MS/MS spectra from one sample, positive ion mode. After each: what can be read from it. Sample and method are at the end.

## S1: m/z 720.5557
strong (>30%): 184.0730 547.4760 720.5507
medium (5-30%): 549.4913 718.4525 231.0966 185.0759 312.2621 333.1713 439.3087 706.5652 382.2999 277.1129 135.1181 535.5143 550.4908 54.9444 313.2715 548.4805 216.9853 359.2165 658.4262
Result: Likely the lipid PC 31:0 (C39H78NO8P, [M+H]+). RT = 9.9 min.
Assigned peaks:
  135.1181: C10H15+
  184.0730: C5H15NO4P+
  231.0966: C7H20O6P+
  313.2715: C19H37O3+
  535.5143: C35H67O3+
  549.4913: C35H65O4+
  550.4908: C31H69NO4P+
  720.5507: C39H79NO8P+ (precursor)

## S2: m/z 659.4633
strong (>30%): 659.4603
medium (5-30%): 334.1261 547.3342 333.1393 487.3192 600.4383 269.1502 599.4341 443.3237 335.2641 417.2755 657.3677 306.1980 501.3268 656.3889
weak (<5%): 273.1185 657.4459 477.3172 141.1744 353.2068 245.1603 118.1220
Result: C36H64N2NaO7+; most likely C36H64N2O7 as [M+Na]+. No structure assigned. A better scan would help confirm this. RT = 10.4 min.
Assigned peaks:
  118.1220: C6H16NO+
  245.1603: C13H22N2NaO+
  335.2641: C18H36N2NaO2+
  487.3192: C26H44N2NaO5+
  501.3268: C27H46N2NaO5+
  547.3342: C28H48N2NaO7+
  599.4341: C34H60N2NaO5+ (C2H4O2 lost)
  659.4603: C36H64N2NaO7+ (precursor)

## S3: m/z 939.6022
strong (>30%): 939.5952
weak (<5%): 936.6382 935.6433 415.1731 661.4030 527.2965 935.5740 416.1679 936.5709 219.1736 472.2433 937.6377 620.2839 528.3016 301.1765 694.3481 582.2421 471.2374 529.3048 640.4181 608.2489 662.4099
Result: Tentative composition C56H84NaO10+. Another ion of the same compound would help confirm this. RT = 10.8 min

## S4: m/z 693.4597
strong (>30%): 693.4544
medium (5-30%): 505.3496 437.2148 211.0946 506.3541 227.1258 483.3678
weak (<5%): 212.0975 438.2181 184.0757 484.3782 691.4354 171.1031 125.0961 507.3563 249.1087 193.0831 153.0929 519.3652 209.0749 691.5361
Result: Tentative composition C37H66NaO10+. RT = 10.3 min.
Assigned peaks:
  125.0961: C8H13O+
  153.0929: C9H13O2+
  171.1031: C9H15O3+
  193.0831: C9H14NaO3+
  249.1087: C12H18NaO4+
  437.2148: C21H34NaO8+
  693.4544: C37H66NaO10+ (precursor)

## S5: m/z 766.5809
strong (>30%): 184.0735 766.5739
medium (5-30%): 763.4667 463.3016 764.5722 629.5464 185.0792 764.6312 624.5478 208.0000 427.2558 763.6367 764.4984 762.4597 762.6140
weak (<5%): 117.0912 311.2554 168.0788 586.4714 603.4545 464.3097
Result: Tentative composition C44H81NO7P+. Class: Glycerophospholipids. RT = 10.1 min.
Assigned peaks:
  117.0912: C6H13O2+
  168.0788: C5H15NO3P+
  184.0735: C5H15NO4P+
  208.0000: C5H7NO6P+
  311.2554: C19H35O3+
  464.3097: C23H47NO6P+
  603.4545: C37H64O4P+
  624.5478: C38H75NO3P+
  766.5739: C44H81NO7P+ (precursor)

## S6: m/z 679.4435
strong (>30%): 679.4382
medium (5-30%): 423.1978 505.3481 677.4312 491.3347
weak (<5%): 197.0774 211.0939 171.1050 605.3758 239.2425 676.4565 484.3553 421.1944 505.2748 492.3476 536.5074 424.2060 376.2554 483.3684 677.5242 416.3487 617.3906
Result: Tentative composition C36H64NaO10+. RT = 10.2 min.
Assigned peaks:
  197.0774: C8H14NaO4+
  211.0939: C9H16NaO4+
  423.1978: C20H32NaO8+
  505.2748: C26H42NaO8+
  679.4382: C36H64NaO10+ (precursor)

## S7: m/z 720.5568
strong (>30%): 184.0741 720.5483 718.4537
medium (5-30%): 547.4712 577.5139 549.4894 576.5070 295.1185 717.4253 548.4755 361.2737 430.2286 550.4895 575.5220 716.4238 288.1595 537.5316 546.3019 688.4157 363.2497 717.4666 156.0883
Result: Likely the lipid PC 31:0 (C39H78NO8P, [M+H]+). RT = 10.0 min.
Assigned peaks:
  361.2737: C23H37O3+
  363.2497: C22H35O4+
  549.4894: C35H65O4+
  576.5070: C33H71NO4P+
  720.5483: C39H79NO8P+ (precursor)

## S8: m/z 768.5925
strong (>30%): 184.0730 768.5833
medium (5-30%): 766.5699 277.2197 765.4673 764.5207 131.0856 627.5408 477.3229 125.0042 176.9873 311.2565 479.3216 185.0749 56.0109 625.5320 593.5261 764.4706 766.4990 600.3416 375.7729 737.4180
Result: C44H83NO7P+; most likely C44H82NO7P as [M+H]+. No structure assigned. Class: Glycerophospholipids. RT = 10.3 min.
Assigned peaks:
  131.0856: C10H11+
  184.0730: C5H15NO4P+
  311.2565: C19H35O3+
  625.5320: C38H74O4P+
  768.5833: C44H83NO7P+ (precursor)

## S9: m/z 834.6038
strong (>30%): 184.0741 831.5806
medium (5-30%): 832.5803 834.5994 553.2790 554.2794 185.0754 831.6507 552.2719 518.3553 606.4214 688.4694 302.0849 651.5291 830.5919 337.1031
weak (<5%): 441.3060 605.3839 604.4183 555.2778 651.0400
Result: C48H85NO8P+; most likely C48H84NO8P as [M+H]+. No structure assigned. RT = 10.9 min.
Assigned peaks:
  518.3553: C27H53NO6P+
  552.2719: C28H43NO8P+
  606.4214: C35H61NO5P+
  688.4694: C40H67NO6P+
  834.5994: C48H85NO8P+ (precursor)

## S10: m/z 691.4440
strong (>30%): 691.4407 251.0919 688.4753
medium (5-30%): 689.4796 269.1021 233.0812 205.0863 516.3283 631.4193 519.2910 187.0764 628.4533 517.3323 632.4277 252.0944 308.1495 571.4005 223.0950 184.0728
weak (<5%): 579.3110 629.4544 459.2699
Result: Tentative composition C37H64NaO10+. RT = 10.9 min.
Assigned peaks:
  187.0764: C12H11O2+
  205.0863: C12H13O3+
  459.2699: C25H40NaO6+
  519.2910: C27H44NaO8+
  579.3110: C29H48NaO10+
  631.4193: C35H60NaO8+ (C2H4O2 lost)
  691.4407: C37H64NaO10+ (precursor)

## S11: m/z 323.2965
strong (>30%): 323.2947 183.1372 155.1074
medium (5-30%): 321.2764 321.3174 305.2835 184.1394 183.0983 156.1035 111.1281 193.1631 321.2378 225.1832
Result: C21H39O2+; most likely C21H38O2 as [M+H]+. No structure assigned. RT = 10.6 min.
Structure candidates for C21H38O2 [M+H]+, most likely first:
  3-Hexadecyl-5-methylfuran-2(5H)-one, CCCCCCCCCCCCCCCCC1=CC(C)OC1=O (11%)
  decyl undec-10-ynoate, C#CCCCCCCCCC(=O)OCCCCCCCCCC (9%)
  something else (80%)
Assigned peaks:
  155.1074: C9H15O2+
  183.1372: C11H19O2+
  225.1832: C14H25O2+ (C7H14 lost)
  305.2835: C21H37O+ (H2O lost)
  323.2947: C21H39O2+ (precursor)

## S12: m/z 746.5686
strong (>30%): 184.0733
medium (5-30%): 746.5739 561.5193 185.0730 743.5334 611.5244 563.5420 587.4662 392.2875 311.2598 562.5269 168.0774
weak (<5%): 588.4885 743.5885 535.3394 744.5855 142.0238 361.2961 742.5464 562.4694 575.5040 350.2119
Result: C41H81NO8P+; most likely C41H80NO8P as [M+H]+. No structure assigned. Class: Glycerophospholipids. RT = 10.0 min.
Assigned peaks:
  168.0774: C5H15NO3P+
  184.0733: C5H15NO4P+
  311.2598: C19H35O3+
  361.2961: C20H41O5+
  535.3394: C27H52O8P+
  562.5269: C33H73NO3P+
  563.5420: C37H71O3+
  575.5040: C37H67O4+
  746.5739: C41H81NO8P+ (precursor)

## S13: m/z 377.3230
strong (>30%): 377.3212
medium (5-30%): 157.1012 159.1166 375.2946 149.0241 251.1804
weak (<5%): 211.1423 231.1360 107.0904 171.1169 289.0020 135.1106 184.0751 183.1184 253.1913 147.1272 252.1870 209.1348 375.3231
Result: Tentative composition C28H41+. A better scan would help confirm this. RT = 10.1 min.
Assigned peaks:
  157.1012: C12H13+
  159.1166: C12H15+
  171.1169: C13H15+
  183.1184: C14H15+
  209.1348: C16H17+
  251.1804: C19H23+
  377.3212: C28H41+ (precursor)

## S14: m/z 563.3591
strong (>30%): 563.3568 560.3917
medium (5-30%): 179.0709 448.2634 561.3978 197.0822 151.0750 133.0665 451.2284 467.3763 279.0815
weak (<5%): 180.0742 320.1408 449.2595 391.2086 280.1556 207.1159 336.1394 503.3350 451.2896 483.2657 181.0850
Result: Tentative composition C30H52NaO8+. RT = 10.2 min.
Assigned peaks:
  133.0665: C9H9O+
  151.0750: C9H11O2+
  179.0709: C10H11O3+
  197.0822: C10H13O4+
  391.2086: C20H32NaO6+
  451.2284: C22H36NaO8+
  503.3350: C28H48NaO6+ (C2H4O2 lost)
  563.3568: C30H52NaO8+ (precursor)

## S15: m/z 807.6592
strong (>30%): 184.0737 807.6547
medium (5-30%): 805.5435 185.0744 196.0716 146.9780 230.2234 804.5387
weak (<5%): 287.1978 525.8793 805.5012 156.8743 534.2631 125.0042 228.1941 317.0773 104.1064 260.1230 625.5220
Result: Tentative composition C44H92N2O8P+. RT = 11.0 min.
Assigned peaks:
  104.1064: C5H14NO+
  196.0716: C6H15NO4P+
  228.1941: C13H26NO2+
  807.6547: C44H92N2O8P+ (precursor)

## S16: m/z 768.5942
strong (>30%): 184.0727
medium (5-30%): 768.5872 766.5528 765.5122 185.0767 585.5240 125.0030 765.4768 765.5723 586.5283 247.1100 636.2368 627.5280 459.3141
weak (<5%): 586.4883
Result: Tentative composition C44H83NO7P+. Class: Glycerophospholipids. A better scan would help confirm this. RT = 10.1 min.
Assigned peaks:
  184.0727: C5H15NO4P+
  585.5240: C39H69O3+
  768.5872: C44H83NO7P+ (precursor)

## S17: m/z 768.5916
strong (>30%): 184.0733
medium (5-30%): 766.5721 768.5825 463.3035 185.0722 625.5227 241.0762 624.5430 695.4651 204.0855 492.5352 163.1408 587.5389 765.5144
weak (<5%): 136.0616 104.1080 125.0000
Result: Likely the lipid PC O-36:4 (C44H82NO7P, [M+H]+). RT = 10.1 min.
Assigned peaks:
  104.1080: C5H14NO+
  125.0000: C2H6O4P+
  136.0616: C4H10NO4+
  184.0733: C5H15NO4P+
  587.5389: C39H71O3+
  624.5430: C38H75NO3P+
  768.5825: C44H83NO7P+ (precursor)

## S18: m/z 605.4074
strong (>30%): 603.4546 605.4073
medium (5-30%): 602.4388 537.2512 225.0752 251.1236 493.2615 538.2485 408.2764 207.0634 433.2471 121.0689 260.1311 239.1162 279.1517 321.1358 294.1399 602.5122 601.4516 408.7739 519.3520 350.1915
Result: Tentative composition C33H58NaO8+. A better scan would help confirm this. Some main peaks are unassigned, so the spectrum may be mixed. RT = 11.1 min

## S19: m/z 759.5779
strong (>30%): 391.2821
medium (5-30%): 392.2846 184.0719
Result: Tentative composition C44H80NaO8+. RT = 10.5 min

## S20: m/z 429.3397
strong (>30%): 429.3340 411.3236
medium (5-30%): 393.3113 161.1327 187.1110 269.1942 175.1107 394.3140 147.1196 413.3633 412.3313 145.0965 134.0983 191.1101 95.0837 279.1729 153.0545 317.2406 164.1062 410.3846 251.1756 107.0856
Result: Tentative composition C28H45O3+. RT = 10.1 min.
Assigned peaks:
  95.0837: C7H11+
  107.0856: C8H11+
  153.0545: C8H9O3+
  161.1327: C12H17+
  175.1107: C12H15O+
  187.1110: C13H15O+
  393.3113: C28H41O+ (2 H2O lost)
  411.3236: C28H43O2+ (H2O lost)
  429.3340: C28H45O3+ (precursor)

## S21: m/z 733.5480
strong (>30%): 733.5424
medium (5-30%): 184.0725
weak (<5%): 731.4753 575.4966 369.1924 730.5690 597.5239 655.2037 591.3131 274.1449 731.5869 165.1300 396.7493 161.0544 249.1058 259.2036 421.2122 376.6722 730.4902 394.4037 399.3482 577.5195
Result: Tentative composition C39H78N2O8P+. RT = 10.6 min.
Assigned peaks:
  161.0544: C5H9N2O4+
  184.0725: C5H15NO4P+
  274.1449: C16H20NO3+
  394.4037: C26H52NO+
  421.2122: C18H34N2O7P+
  597.5239: C35H69N2O5+
  733.5424: C39H78N2O8P+ (precursor)

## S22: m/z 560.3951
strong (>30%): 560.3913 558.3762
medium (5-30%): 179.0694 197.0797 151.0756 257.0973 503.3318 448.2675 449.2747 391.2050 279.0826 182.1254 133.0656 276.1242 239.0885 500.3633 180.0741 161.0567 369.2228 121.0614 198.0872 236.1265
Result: Tentative composition C31H55NNaO6+. A better scan would help confirm this. RT = 10.2 min.
Assigned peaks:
  121.0614: C6H10NaO+
  133.0656: C9H9O+
  151.0756: C9H11O2+
  161.0567: C8H10NaO2+
  198.0872: C11H13NNaO+
  276.1242: C15H18NO4+
  369.2228: C18H34NaO6+
  391.2050: C20H32NaO6+
  448.2675: C23H39NNaO6+
  503.3318: C28H48NaO6+ (C3H7N lost)
  560.3913: C31H55NNaO6+ (precursor)

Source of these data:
Organism or sample type: Cyanobacteria
Mass spectrometer: maXis
Preparation in this study: Crude extracts of field-collected cyanobacteria analysed by LC-MS/MS on a Bruker maXis instrument.
Sample: material: field-collected marine cyanobacteria crude extract; method: maXis LC-MS/MS
Dataset: Marine Cyanobacteria of Panamanian and Red Sea Origin
Repository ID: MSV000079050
